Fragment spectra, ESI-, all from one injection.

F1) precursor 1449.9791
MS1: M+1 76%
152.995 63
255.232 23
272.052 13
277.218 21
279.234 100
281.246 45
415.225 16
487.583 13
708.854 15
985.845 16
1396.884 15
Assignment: C81H143O17P2-; most likely C81H144O17P2 as [M-H]-. No structure assigned. It comes off at 14.9 min.

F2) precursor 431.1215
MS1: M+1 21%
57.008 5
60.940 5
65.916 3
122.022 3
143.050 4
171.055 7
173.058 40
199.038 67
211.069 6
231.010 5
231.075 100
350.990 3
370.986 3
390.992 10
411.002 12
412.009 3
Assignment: Ranked ion formulas (unconfirmed): C19H19N4O8- (66% of fragment height). Top candidate: [M-H]- of C19H20N4O8. Under C19H19N4O8-: assigned ions: 231.075 C7H11N4O5-, 211.069 C4H11N4O6-, 199.038 C7H7N2O5-, 173.058 C6H9N2O4-. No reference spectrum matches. It comes off at 15.0 min.

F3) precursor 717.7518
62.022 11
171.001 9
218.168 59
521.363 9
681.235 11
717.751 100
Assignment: Ranked ion formulas (unconfirmed): C49H97O2- (38% of fragment height). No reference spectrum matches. It comes off at 15.2 min.

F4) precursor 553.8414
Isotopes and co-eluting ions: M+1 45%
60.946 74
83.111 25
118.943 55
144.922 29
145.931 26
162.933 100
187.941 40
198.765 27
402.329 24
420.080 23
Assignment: Likely inorganic or metal-containing ion. (p = 0.65). It comes off at 15.2 min.

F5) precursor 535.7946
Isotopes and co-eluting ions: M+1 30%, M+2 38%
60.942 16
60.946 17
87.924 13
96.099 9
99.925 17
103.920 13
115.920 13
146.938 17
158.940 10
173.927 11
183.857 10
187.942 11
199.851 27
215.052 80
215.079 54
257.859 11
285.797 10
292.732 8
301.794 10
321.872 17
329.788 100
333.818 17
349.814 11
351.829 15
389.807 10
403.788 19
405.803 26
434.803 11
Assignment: Likely inorganic or metal-containing ion. (p = 0.80). It comes off at 15.2 min.

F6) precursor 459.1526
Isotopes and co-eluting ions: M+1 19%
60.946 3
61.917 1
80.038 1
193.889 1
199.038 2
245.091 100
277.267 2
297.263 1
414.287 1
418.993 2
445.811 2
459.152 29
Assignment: Ranked ion formulas (unconfirmed): C21H23N4O8- (55% of fragment height). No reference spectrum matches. It comes off at 15.3 min.

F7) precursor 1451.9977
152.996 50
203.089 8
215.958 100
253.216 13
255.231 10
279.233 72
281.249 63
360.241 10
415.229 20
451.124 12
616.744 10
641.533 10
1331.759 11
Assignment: Tentative composition C81H145O17P2-. (p = 0.73). It comes off at 15.3 min.
Peaks: 281.249: C18H33O2- | 279.233: C18H31O2- | 152.996: C3H6O5P-

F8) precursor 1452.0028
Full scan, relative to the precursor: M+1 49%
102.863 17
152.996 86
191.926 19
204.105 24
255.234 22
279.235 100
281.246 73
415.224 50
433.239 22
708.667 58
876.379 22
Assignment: Tentative composition C81H145O17P2-. It comes off at 15.5 min.

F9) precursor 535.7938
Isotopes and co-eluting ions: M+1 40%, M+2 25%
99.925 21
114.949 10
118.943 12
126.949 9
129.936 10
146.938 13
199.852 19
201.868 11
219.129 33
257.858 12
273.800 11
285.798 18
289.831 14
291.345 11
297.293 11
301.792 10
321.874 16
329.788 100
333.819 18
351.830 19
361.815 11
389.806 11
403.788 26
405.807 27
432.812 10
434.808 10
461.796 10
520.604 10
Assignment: Likely inorganic or metal-containing ion. (p = 0.65). It comes off at 15.6 min.

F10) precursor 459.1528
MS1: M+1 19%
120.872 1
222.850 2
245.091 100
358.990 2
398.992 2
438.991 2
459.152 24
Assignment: Ranked ion formulas (unconfirmed): C21H23N4O8- (60% of fragment height). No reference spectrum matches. It comes off at 15.6 min.

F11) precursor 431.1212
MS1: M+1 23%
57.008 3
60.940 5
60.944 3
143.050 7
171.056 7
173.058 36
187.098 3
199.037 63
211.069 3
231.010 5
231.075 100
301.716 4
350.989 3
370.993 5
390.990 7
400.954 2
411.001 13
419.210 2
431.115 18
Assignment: Ranked ion formulas (unconfirmed): C19H19N4O8- (58% of fragment height). Top candidate: [M-H]- of C19H20N4O8. Under C19H19N4O8-: assigned ions: 231.075 C7H11N4O5-, 199.037 C7H7N2O5-, 173.058 C6H9N2O4-. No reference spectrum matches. It comes off at 15.8 min.

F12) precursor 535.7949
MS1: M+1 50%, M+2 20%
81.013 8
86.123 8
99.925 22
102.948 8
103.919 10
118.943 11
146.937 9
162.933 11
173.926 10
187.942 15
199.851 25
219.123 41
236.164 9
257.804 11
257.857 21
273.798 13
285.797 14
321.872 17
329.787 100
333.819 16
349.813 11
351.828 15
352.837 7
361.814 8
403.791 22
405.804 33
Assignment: Likely inorganic or metal-containing ion. (p = 0.80). It comes off at 15.8 min.

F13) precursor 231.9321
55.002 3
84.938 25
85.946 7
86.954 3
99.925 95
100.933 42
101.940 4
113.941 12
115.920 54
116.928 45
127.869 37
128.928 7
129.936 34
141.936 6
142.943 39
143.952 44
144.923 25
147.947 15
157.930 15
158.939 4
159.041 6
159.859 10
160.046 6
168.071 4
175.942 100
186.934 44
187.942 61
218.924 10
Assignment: Likely inorganic or metal-containing ion. (p = 0.80). It comes off at 15.8 min.

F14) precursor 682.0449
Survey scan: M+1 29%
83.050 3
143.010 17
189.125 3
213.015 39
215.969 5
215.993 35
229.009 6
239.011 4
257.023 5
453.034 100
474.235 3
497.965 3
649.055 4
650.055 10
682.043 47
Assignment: No formula scored well. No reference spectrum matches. It comes off at 15.9 min.

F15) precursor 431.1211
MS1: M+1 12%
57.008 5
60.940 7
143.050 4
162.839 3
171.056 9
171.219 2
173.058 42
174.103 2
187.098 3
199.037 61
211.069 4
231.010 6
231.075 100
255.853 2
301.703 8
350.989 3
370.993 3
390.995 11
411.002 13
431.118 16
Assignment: Ranked ion formulas (unconfirmed): C19H19N4O8- (60% of fragment height). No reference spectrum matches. It comes off at 16.1 min.

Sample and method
Sample origin: Danio rerio
MS platform: Thermo Q Exactive HF-X Orbitrap
This injection: genotype: tango2 mutant; time: 4 weeks; method: reversed phase C18, positive/negative switching, lipidomics; material: muscle; chromatography: Reversed phase; ACQUITY UPLC BEH C18 (100 x 2.1mm,1.7um)
Data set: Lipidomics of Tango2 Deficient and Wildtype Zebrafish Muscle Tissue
